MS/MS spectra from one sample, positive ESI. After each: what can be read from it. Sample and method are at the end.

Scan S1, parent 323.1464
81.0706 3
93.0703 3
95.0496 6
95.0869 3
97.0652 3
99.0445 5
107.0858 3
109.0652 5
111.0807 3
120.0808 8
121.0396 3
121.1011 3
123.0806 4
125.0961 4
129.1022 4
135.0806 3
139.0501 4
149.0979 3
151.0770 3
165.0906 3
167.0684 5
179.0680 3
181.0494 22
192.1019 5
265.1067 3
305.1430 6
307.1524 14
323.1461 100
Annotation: Candidate ion formulas, none certain: C13H19N6O4+, score 0.19. Fragments with one fitting formula: 129.1022 C6H13N2O+, 120.0808 C8H10N+, 109.0652 C7H9O+, 99.0445 C5H7O2+, 95.0496 C6H7O+. Possible markers: 120.0808 (phenylalanine immonium). Retention 2.1 min.

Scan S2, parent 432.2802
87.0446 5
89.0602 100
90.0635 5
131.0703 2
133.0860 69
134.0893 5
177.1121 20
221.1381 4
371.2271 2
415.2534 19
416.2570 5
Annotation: Likely Nonaethylene glycol, OCCOCCOCCOCCOCCOCCOCCOCCOCCO (C18H38O10, [M+NH4]+). Likely class: Organooxygen compounds. Retention 2.2 min.
Structure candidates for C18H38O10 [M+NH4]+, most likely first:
Nonaethylene glycol, OCCOCCOCCOCCOCCOCCOCCOCCOCCO (0.88)
not listed (0.12)

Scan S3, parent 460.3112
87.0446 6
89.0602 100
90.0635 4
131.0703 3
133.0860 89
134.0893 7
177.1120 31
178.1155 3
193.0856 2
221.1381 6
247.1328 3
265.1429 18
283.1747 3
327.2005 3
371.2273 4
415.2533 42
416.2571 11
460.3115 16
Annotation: [M+NH4]+ of C20H42O10; best candidate, uncertain: PEG-10EO, CCOCCOCCOCCOCCOCCOCCOCCOCCOCCO. Likely class: Organooxygen compounds. Retention 2.2 min.
Structure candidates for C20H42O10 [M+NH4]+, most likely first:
PEG-10EO, CCOCCOCCOCCOCCOCCOCCOCCOCCOCCO (0.54)
not listed (0.46)

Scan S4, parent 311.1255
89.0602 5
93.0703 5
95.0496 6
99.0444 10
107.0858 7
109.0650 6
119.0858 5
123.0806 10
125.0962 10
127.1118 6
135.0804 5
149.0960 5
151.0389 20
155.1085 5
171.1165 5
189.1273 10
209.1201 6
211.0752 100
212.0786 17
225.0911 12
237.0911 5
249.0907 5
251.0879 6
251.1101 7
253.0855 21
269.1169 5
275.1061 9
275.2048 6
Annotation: Fragments with one fitting formula: 127.1118 C8H15O+, 109.0650 C7H9O+, 107.0858 C8H11+, 99.0444 C5H7O2+, 95.0496 C6H7O+. Retention 2.2 min.

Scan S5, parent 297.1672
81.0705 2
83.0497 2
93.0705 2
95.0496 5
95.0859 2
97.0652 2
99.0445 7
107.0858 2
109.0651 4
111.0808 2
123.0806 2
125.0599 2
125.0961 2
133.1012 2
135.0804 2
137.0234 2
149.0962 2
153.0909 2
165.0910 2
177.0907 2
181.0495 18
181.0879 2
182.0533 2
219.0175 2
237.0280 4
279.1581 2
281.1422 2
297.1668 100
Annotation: Tentative composition C14H26NaO5+. Retention 2.2 min.

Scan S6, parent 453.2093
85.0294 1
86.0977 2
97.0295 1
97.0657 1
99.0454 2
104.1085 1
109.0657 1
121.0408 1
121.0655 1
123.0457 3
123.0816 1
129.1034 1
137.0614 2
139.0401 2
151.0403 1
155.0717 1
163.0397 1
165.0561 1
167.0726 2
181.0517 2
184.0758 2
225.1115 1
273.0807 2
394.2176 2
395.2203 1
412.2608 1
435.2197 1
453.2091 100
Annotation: Neutral losses: C12H20O10 to 129.1034. Fragments with one fitting formula: 121.0655 C8H9O+. Retention 2.2 min.

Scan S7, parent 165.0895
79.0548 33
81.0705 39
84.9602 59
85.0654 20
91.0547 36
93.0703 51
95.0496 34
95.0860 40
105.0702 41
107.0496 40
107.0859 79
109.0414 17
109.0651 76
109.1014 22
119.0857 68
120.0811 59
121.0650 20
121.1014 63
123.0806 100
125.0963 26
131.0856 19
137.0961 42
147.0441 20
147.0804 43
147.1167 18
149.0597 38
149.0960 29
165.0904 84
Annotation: Fragments with one fitting formula: 120.0811 C8H10N+, 119.0857 C9H11+, 109.0651 C7H9O+, 107.0859 C8H11+, 93.0703 C7H9+. Possible markers: 120.0811 (phenylalanine immonium). Retention 2.2 min.

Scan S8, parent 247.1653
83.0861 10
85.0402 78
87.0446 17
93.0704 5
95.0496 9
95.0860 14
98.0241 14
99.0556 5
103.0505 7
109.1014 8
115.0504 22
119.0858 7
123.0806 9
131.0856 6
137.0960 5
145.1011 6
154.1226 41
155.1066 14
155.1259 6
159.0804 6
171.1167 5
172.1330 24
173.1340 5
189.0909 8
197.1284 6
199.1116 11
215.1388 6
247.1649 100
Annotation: Candidate ion formulas, none certain: C11H23N2O4+, score 0.48. Neutral losses: C2H5NO2 to 172.1330. Fragments with one fitting formula: 155.1066 C9H15O2+, 115.0504 C4H7N2O2+, 95.0860 C7H11+, 87.0446 C4H7O2+, 85.0402 C3H5N2O+. Retention 2.2 min.

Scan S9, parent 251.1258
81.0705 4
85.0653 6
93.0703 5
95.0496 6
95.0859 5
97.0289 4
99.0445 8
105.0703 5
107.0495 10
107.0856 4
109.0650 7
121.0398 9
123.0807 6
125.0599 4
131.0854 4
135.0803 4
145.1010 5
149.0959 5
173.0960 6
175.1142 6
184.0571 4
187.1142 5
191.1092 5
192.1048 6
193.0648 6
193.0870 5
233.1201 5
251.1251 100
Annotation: C12H20NaO4+; most likely C12H20O4 as [M+Na]+. No structure assigned. Retention 2.2 min.

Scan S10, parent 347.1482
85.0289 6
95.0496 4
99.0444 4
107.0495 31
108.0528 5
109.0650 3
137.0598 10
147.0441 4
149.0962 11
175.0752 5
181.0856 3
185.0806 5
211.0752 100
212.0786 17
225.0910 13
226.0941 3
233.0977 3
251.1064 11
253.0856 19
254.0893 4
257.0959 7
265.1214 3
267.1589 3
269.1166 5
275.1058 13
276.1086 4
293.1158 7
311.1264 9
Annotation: Tentatively Oc1ccc2cc1-c1cc(ccc1O)CC(O)C(O)CC(O)C(O)C2 or a related isomer (C19H22O6, [M+H]+). Retention 2.2 min.
Structure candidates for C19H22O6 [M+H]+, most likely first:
Oc1ccc2cc1-c1cc(ccc1O)CC(O)C(O)CC(O)C(O)C2 (0.35)
Oc1ccc2cc1-c1cc(ccc1O)CC(O)C(O)C(O)CC(O)C2 (0.10)
not listed (0.55)

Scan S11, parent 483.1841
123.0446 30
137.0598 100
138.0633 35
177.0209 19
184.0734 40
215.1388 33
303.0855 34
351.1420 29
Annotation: Neutral losses: C5H8O4 to 351.1420. Fragments with one fitting formula: 123.0446 C7H7O2+. Retention 2.2 min.

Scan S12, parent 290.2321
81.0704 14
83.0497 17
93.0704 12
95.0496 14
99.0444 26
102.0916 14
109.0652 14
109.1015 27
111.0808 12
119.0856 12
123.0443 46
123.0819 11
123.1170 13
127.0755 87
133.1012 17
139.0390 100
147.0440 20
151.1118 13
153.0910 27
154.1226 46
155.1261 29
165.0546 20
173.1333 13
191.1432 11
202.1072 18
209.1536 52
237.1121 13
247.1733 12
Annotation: C15H32NO4+; most likely C15H31NO4 as [M+H]+. No structure assigned. This scan alone may not settle the call. Retention 2.2 min.

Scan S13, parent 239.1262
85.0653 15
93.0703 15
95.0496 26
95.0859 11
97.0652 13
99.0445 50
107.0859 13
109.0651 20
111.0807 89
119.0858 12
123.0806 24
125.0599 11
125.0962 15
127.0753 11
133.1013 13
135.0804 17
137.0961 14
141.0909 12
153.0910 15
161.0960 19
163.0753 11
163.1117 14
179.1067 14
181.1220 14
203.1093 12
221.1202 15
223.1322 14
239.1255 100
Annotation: Tentative composition C11H20NaO4+. This spectrum alone may not be enough to confirm it. Retention 2.3 min.

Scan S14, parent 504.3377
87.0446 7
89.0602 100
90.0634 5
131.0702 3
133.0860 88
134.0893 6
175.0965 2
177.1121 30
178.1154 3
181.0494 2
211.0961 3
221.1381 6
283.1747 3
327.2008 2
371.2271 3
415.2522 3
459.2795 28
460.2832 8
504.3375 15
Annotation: [M+NH4]+ of C22H46O11; best candidate, uncertain: CCOCCOCCOCCOCCOCCOCCOCCOCCOCCOCCO. Likely class: Organooxygen compounds. Retention 2.3 min.
Structure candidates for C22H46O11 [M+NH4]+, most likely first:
CCOCCOCCOCCOCCOCCOCCOCCOCCOCCOCCO (0.64)
OCCOCCOCCOCCOCCCCOCCOCCOCCOCCOCCO (0.03)
not listed (0.33)

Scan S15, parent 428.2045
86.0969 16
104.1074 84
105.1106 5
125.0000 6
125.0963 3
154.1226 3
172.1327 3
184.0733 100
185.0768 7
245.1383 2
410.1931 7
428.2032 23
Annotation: Probably LPC 9:1;O2, C17H34NO9P, as [M+H]+. Retention 2.3 min.

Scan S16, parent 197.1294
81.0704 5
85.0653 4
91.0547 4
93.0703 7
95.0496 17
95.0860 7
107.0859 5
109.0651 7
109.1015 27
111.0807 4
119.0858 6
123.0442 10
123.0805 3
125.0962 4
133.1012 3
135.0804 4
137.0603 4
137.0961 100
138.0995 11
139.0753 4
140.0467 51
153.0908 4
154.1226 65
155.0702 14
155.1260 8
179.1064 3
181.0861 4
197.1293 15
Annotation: C10H17N2O2+; most likely C10H16N2O2 as [M+H]+. No structure assigned. Retention 2.3 min.

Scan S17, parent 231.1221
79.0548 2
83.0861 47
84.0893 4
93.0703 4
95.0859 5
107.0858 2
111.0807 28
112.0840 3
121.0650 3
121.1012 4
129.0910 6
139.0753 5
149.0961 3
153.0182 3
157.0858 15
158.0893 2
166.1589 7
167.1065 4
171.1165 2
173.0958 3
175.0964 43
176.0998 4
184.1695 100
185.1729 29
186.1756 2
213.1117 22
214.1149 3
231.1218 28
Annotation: C11H19O5+; most likely C11H18O5 as [M+H]+. No structure assigned. Retention 2.3 min.
Structure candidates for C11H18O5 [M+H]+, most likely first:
8-(oxiran-2-ylmethoxy)-8-oxooctanoic acid, O=C(O)CCCCCCC(=O)OCC1CO1 (0.23)
not listed (0.77)

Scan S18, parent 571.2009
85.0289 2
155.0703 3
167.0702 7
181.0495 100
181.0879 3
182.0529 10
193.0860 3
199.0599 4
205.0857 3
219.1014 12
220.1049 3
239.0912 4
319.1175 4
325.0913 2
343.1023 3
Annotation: C26H35O14+; most likely C26H34O14 as [M+H]+. No structure assigned. Retention 2.3 min.

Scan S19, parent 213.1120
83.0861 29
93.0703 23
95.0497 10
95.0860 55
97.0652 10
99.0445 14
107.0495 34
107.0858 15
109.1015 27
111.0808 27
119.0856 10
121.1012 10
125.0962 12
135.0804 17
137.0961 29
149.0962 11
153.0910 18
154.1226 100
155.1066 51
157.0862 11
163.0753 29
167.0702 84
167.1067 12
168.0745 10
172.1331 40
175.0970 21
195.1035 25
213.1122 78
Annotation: C11H17O4+; most likely C11H16O4 as [M+H]+. No structure assigned. Retention 2.3 min.
Structure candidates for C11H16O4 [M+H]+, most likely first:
4-(3-hydroxypropyl)-2,6-dimethoxyphenol, COc1cc(CCCO)cc(OC)c1O (0.14)
not listed (0.86)

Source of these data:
Listed for the study as a whole: Homo sapiens, environmental samples
MS platform: Orbitrap (Q-Exactive)
Preparation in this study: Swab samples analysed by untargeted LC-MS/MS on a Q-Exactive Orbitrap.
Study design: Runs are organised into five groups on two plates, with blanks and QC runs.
Sample: material: swab
Repository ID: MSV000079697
